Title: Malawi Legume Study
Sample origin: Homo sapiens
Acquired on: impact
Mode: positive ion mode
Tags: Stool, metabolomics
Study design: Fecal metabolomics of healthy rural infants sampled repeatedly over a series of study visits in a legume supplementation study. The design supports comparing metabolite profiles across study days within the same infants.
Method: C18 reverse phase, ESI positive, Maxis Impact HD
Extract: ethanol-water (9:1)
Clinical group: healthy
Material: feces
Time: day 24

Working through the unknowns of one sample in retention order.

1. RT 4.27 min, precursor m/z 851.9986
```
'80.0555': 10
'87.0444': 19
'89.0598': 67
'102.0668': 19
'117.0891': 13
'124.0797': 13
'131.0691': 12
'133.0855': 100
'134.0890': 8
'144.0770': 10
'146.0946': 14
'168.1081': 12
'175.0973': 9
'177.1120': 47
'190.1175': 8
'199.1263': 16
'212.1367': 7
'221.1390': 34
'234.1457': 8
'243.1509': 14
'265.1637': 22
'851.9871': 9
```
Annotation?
Low-mass fragments fit 89.0598 C4H9O2+, 87.0444 C4H7O2+. No confident formula. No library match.

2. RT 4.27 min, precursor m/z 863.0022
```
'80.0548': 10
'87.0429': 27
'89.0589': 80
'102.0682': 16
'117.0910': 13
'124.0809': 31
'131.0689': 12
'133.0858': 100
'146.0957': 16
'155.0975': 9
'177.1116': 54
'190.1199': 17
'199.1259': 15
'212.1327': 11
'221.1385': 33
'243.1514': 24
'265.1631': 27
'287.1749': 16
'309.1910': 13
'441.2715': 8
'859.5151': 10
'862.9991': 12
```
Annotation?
Low-mass fragments fit 89.0589 C4H9O2+, 87.0429 C4H7O2+. No confident formula. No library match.

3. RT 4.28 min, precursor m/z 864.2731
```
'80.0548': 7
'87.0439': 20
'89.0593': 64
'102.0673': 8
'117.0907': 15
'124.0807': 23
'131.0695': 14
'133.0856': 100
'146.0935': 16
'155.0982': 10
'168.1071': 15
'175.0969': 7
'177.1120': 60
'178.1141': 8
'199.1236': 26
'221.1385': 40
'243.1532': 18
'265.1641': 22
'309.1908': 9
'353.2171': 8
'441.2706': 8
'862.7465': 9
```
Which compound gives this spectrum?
Low-mass fragments fit 89.0593 C4H9O2+, 87.0439 C4H7O2+. No confident formula. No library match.

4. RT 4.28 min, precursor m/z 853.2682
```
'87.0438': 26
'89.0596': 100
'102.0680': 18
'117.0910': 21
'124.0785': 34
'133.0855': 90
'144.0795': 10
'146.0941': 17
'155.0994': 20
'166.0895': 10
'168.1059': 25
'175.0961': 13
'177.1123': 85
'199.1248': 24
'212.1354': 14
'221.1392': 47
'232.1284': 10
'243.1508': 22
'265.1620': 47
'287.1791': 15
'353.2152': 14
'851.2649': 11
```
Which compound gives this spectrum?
Low-mass fragments fit 89.0596 C4H9O2+, 87.0438 C4H7O2+. No confident formula. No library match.

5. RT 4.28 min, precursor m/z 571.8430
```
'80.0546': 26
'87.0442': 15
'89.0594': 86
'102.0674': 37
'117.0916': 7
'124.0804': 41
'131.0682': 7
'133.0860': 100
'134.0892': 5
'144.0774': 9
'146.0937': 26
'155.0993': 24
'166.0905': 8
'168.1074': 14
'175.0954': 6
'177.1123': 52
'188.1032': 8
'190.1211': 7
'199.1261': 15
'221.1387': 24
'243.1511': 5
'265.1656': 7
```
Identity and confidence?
Low-mass fragments fit 117.0916 C6H13O2+, 89.0594 C4H9O2+, 87.0442 C4H7O2+. No confident formula. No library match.

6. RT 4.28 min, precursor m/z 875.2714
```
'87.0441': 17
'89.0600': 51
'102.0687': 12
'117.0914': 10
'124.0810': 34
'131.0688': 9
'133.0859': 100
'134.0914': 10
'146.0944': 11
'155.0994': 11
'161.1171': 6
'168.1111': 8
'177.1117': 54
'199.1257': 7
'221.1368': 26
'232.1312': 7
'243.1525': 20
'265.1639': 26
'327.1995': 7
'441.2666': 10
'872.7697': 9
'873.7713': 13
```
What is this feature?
Low-mass fragments fit 89.0600 C4H9O2+, 87.0441 C4H7O2+. No confident formula. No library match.

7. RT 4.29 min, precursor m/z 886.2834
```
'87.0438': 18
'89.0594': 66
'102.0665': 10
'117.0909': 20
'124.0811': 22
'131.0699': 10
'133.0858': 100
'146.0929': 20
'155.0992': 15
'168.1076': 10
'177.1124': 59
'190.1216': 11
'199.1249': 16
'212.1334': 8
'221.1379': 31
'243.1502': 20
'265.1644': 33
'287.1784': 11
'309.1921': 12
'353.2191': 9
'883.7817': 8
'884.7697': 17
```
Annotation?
Low-mass fragments fit 89.0594 C4H9O2+, 87.0438 C4H7O2+. No confident formula. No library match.

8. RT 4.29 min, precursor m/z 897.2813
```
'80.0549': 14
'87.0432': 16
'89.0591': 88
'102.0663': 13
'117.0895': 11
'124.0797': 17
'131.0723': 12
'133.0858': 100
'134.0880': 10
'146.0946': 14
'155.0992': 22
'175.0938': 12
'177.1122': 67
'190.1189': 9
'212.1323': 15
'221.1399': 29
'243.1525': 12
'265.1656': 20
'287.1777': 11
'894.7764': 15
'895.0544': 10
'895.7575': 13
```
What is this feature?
Low-mass fragments fit 89.0591 C4H9O2+, 87.0432 C4H7O2+. No confident formula. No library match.

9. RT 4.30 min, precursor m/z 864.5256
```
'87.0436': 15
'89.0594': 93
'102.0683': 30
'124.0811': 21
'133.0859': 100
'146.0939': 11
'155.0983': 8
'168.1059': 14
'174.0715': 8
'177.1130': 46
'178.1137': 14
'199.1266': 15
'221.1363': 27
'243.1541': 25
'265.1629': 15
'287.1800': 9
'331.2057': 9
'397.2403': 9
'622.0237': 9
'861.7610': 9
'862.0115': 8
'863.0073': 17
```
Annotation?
Low-mass fragments fit 89.0594 C4H9O2+, 87.0436 C4H7O2+. No confident formula. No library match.

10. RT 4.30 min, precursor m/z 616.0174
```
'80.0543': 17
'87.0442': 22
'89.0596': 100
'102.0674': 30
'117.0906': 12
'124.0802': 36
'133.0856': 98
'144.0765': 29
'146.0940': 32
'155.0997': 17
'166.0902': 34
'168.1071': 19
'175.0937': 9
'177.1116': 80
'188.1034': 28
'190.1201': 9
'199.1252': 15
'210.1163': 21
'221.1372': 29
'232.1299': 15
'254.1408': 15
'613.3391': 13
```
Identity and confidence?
Low-mass fragments fit 89.0596 C4H9O2+, 87.0442 C4H7O2+. No confident formula. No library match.

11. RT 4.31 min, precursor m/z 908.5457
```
'80.0542': 15
'87.0446': 21 C4H7O2+
'89.0598': 85 C4H9O2+
'102.0649': 16
'117.0896': 29
'124.0800': 18
'131.0694': 12 C6H11O3+
'133.0849': 100 C6H13O3+
'146.0943': 18
'155.1013': 11
'161.1165': 11 C8H17O3+
'168.1066': 15
'175.0951': 14 C8H15O4+
'177.1111': 87 C8H17O4+
'221.1371': 45 C10H21O5+
'243.1519': 27
'265.1635': 30 C12H25O6+
'283.1745': 11 C12H27O7+
'309.1866': 16 C21H25O2+
'397.2447': 12 C18H37O9+
'906.0452': 10
'907.0313': 14
```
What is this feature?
Ion formula probably C48H78NO15+. This scan alone may not settle the call.

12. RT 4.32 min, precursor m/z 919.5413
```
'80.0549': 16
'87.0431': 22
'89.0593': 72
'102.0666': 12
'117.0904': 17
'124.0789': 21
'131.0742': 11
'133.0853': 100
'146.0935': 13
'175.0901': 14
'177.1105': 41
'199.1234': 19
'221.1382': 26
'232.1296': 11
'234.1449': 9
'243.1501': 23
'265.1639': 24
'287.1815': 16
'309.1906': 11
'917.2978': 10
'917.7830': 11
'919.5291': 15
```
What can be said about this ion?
Low-mass fragments fit 89.0593 C4H9O2+, 87.0431 C4H7O2+. No confident formula. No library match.

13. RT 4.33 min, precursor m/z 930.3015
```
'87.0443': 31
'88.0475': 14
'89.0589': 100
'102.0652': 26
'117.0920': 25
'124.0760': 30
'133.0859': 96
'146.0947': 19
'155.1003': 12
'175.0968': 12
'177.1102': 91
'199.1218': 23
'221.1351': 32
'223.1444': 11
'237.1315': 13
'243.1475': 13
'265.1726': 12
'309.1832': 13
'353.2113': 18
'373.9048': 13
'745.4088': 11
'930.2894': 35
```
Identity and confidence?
Low-mass fragments fit 117.0920 C6H13O2+, 102.0652 C3H8N3O+, 89.0589 C4H9O2+, 87.0443 C4H7O2+. No confident formula. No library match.

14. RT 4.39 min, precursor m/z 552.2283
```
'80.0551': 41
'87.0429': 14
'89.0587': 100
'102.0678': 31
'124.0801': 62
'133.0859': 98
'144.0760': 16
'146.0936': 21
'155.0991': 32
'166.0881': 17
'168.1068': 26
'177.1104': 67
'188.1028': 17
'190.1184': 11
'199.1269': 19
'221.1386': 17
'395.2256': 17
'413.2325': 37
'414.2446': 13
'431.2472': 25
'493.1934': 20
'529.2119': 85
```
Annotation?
Low-mass fragments fit 144.0760 C5H10N3O2+, 89.0587 C4H9O2+, 87.0429 C4H7O2+. No confident formula. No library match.

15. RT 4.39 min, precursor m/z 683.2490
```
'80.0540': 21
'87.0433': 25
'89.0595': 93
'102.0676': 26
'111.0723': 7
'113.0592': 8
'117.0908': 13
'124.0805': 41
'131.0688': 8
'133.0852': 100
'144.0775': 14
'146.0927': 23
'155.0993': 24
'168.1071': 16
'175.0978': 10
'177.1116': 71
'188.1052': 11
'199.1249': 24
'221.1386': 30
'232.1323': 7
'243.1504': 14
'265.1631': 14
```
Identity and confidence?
Low-mass fragments fit 89.0595 C4H9O2+, 87.0433 C4H7O2+. No confident formula. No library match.

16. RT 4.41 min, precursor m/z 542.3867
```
'80.0550': 27
'87.0440': 17 C4H7O2+
'89.0596': 100
'102.0678': 47
'111.0715': 7
'124.0820': 41
'131.0689': 7 C6H11O3+
'133.0876': 54
'146.0949': 29
'155.1003': 7
'168.1064': 12
'177.1112': 47
'190.1167': 8
'196.0835': 9
'199.1257': 8
'221.1382': 9
'232.1297': 9
'444.4204': 43 C30H54NO+ (loss of H2O4S)
'445.4274': 13
'446.4285': 7
'462.4288': 7 C30H56NO2+ (loss of SO3)
'542.3843': 38 precursor
```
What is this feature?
Likely formula C30H55NO5S ([M+H]+, ion C30H56NO5S+). Likely class: Steroids and steroid derivatives. This scan alone may not settle the call.

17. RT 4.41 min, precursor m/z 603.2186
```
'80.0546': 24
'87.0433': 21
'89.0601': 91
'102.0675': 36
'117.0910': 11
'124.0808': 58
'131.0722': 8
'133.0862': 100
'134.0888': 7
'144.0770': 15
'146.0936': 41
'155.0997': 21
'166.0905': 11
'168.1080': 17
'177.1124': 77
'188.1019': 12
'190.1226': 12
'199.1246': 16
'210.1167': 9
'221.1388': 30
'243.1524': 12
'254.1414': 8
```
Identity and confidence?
Low-mass fragments fit 89.0601 C4H9O2+, 87.0433 C4H7O2+. No confident formula. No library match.

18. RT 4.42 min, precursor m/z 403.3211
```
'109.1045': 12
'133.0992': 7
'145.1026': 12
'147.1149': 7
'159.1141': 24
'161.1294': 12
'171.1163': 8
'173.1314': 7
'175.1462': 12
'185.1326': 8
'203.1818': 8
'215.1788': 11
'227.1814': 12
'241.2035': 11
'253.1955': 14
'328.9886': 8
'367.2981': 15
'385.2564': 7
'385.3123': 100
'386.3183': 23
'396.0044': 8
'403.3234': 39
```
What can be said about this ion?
Ion formula C26H43O3+; adduct and structure open.

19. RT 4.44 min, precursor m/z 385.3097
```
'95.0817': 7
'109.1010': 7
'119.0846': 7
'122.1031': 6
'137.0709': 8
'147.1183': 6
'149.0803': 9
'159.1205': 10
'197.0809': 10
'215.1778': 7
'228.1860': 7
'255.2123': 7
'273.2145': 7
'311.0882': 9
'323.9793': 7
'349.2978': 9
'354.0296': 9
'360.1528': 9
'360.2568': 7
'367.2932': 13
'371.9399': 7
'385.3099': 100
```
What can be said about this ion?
Ion formula probably C26H41O2+. This scan alone may not settle the call.

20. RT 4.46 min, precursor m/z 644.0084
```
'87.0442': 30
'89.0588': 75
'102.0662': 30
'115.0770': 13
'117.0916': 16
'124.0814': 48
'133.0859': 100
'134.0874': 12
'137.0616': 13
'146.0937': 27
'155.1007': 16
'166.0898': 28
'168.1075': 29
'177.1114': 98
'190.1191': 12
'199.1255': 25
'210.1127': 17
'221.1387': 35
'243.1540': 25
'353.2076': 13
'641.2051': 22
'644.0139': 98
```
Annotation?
Low-mass fragments fit 89.0588 C4H9O2+, 87.0442 C4H7O2+. No confident formula. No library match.

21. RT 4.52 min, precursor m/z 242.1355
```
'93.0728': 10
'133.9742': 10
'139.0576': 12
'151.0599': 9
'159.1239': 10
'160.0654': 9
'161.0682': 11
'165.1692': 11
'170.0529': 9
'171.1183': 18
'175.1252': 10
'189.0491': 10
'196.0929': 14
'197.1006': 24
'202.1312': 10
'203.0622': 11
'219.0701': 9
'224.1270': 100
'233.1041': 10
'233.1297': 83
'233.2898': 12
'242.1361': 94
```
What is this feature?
Mass differences fit C2H6O to 196.0929. No confident formula. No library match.

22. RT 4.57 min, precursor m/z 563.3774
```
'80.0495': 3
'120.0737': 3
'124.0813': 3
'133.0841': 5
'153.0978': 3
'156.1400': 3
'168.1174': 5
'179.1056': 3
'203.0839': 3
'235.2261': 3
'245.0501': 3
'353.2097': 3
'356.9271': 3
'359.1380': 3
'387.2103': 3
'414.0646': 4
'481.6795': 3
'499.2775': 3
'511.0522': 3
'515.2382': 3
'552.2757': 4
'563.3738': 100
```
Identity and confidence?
Ion formula C27H56NaO10+; adduct and structure open. Another ion of the same compound would help confirm this.
